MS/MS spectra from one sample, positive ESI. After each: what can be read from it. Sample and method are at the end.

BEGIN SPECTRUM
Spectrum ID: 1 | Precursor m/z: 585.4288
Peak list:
107.0861;161 = C8H11+
109.1016;999 = C8H13+
119.0860;408 = C9H11+
121.1027;111
123.0395;113
133.0998;277 = C10H13+
135.1194;225
143.0868;177
145.1023;251
157.1041;167
159.1168;345 = C12H15+
171.1189;204
173.1342;109
175.1447;324
183.1180;124
185.1301;152 = C14H17+
187.1516;142
193.0990;111 = C15H13+
197.1320;186 = C15H17+
211.1502;120
221.1505;266 = C14H21O2+
263.1790;116 = C20H23+
END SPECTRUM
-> [M+H]+ of C40H56O3; a weak lead is Antheraxanthin, CC(C=CC=C(C)C=CC1=C(C)CC(O)CC1(C)C)=CC=CC=C(C)C=CC=C(C)C=CC12OC1(C)CC(O)CC2(C)C or something close to it. Likely class: Prenol lipids. Confidence 0.63. RT 543 s.
Ranked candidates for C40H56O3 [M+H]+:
- capsanthin, CC(C=CC=C(C)C=CC(=O)C1(C)CC(O)CC1(C)C)=CC=CC=C(C)C=CC=C(C)C=CC1=C(C)CC(O)CC1(C)C (30%)
- Antheraxanthin, CC(C=CC=C(C)C=CC1=C(C)CC(O)CC1(C)C)=CC=CC=C(C)C=CC=C(C)C=CC12OC1(C)CC(O)CC2(C)C (26%)
- CC(=O)CCCC(C)(C)C(=O)C=CC(C)=CC=CC(C)=CC=CC=C(C)C=CC=C(C)C=CC12OC1(C)CCCC2(C)C (6%)
- not listed (38%)

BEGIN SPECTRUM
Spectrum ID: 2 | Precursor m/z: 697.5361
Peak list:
139.0748;78 = C8H11O2+
164.0788;90
179.0691;82 = C10H11O3+
197.0766;93 = C8H14NaO4+
209.0772;115
237.1156;93
251.0903;72 = C13H15O5+
313.1712;101
321.1672;108
321.2252;74 = C16H33O6+
323.2604;99
325.1595;154
329.1614;72
339.1527;85
340.1425;83
341.1545;69
347.1423;71
369.1873;75
383.1609;86
398.1965;88
695.5100;90
697.5361;999 = C42H74NaO6+ precursor
END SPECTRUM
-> Likely formula C42H74O6 ([M+Na]+, ion C42H74NaO6+). Likely class: Steroids and steroid derivatives. This ion alone may not settle the call. Confidence 0.82. RT 641 s.

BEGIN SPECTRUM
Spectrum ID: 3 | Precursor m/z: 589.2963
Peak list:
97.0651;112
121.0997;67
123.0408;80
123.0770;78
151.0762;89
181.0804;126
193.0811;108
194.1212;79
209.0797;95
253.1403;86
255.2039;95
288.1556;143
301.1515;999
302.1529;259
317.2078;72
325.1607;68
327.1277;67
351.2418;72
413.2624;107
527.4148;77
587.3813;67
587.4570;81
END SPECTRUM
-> Losses from the precursor: C6H8O6 to 413.2624. Low-mass fragments fit 97.0651 C6H9O+. RT 584 s.

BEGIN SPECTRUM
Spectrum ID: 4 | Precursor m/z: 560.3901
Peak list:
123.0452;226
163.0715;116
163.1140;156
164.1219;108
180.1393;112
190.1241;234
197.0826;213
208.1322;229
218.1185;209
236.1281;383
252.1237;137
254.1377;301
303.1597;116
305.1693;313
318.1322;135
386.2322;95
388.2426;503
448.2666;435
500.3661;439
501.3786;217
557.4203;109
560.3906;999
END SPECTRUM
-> Losses from the precursor: C2H4O2 to 500.3661. RT 580 s.

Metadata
Organism: Mus musculus
Instrument: maXis
Preparation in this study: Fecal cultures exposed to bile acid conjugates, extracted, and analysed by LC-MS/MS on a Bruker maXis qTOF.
Sample metadata: treatment: none (unexposed fecal sample); method: LC-MS maXis; material: feces
Project: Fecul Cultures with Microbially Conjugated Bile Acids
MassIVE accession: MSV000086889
